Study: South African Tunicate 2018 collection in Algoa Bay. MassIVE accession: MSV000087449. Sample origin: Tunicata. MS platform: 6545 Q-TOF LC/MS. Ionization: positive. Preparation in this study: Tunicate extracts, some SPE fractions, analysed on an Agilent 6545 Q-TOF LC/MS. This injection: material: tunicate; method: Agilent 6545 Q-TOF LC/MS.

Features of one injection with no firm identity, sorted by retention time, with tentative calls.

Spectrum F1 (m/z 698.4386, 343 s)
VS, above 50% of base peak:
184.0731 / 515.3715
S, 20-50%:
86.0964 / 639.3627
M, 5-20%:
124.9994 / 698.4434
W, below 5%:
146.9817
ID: Precursor loses C3H9N to 639.3627. Small ions: 86.0964 C5H12N+.

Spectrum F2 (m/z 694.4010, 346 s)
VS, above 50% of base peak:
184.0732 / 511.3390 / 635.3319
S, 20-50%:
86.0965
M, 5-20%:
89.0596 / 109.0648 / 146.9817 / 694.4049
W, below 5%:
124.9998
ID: Small ions: 109.0648 C7H9O+, 89.0596 C4H9O2+, 86.0965 C5H12N+.

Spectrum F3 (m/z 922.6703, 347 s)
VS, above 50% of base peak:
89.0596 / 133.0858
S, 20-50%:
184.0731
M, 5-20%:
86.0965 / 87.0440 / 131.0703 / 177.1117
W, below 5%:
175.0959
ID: Small ions: 133.0858 C6H13O3+, 131.0703 C6H11O3+, 89.0596 C4H9O2+, 87.0440 C4H7O2+, 86.0965 C5H12N+. Often a marker: 133.0858 (polyethylene glycol unit), 89.0596 (polyethylene glycol unit); isomers are possible.

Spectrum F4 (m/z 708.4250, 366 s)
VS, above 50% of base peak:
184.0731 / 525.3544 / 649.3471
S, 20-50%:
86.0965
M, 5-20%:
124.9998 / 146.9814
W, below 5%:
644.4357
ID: Ion formula probably C36H64NNaO9P+.
Annotated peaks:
m/z 86.0965 C5H12N+
m/z 146.9814 C2H5NaO4P+
m/z 649.3471 C33H55NaO9P+ (C3H9N lost)

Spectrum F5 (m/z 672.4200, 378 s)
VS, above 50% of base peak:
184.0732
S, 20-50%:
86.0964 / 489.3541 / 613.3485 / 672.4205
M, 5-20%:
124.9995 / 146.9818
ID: Ion formula probably C33H64NNaO9P+.
Annotated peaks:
m/z 86.0964 C5H12N+
m/z 146.9818 C2H5NaO4P+
m/z 489.3541 C28H50NaO5+ (C5H14NO4P lost)
m/z 613.3485 C30H55NaO9P+ (C3H9N lost)
m/z 672.4205 C33H64NNaO9P+ (precursor)

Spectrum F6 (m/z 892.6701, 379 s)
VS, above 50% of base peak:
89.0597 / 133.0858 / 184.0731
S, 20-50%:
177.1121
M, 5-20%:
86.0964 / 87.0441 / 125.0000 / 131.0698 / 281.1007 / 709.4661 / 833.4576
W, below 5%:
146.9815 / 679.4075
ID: Small ions: 133.0858 C6H13O3+, 89.0597 C4H9O2+, 87.0441 C4H7O2+, 86.0964 C5H12N+. Often a marker: 133.0858 (polyethylene glycol unit), 89.0597 (polyethylene glycol unit); isomers are possible.

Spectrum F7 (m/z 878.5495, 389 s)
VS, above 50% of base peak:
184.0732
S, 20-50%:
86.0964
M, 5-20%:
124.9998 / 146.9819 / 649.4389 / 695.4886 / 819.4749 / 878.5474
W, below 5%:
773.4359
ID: Precursor loses C3H9N to 819.4749. Small ions: 86.0964 C5H12N+.

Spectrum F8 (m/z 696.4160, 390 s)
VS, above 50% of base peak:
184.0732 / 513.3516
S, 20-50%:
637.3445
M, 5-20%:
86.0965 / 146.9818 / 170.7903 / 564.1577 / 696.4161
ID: Precursor loses C3H9N to 637.3445. Small ions: 86.0965 C5H12N+.

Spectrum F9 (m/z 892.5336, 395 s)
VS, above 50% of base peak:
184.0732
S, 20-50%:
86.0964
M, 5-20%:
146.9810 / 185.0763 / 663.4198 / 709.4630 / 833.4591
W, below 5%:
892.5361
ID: Precursor loses C3H9N to 833.4591. Small ions: 86.0964 C5H12N+.

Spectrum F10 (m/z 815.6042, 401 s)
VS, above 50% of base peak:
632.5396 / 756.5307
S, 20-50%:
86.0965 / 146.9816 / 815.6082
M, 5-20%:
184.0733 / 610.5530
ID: Tentatively the lipid SM 41:5;O2 (C46H85N2O6P, [M+Na]+).
Annotated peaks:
m/z 86.0965 C5H12N+
m/z 146.9816 C2H5NaO4P+
m/z 756.5307 C43H76NNaO6P+ (C3H9N lost)
m/z 815.6082 C46H85N2NaO6P+ (precursor)

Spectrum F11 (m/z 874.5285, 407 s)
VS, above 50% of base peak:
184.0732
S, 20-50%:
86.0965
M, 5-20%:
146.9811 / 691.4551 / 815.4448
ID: Ion formula probably C48H77NO11P+. Likely class: Glycerophospholipids.
Annotated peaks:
m/z 86.0965 C5H12N+

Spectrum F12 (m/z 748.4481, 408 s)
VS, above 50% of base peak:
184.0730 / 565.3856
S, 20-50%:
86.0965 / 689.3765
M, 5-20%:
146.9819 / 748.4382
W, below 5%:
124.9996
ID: Precursor loses C3H9N to 689.3765. Small ions: 86.0965 C5H12N+.

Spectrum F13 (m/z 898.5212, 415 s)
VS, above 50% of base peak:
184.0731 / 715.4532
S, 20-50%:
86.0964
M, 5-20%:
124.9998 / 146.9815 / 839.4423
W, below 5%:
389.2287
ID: Ion formula probably C48H78NNaO11P+.
Annotated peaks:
m/z 86.0964 C5H12N+
m/z 146.9815 C2H5NaO4P+

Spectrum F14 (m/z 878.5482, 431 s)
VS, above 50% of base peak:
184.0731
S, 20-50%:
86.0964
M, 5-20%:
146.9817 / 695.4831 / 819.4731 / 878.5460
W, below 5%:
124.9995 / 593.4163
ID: Precursor loses C3H9N to 819.4731. Small ions: 86.0964 C5H12N+.

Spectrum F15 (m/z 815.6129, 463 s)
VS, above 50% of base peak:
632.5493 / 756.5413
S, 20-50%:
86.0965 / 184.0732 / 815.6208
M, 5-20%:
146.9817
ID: Precursor loses C3H9N to 756.5413. Small ions: 86.0965 C5H12N+.

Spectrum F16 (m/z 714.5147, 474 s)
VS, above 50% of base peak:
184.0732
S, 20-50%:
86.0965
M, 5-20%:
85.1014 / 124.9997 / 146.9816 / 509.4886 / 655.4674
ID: Small ions: 86.0965 C5H12N+, 85.1014 C6H13+.
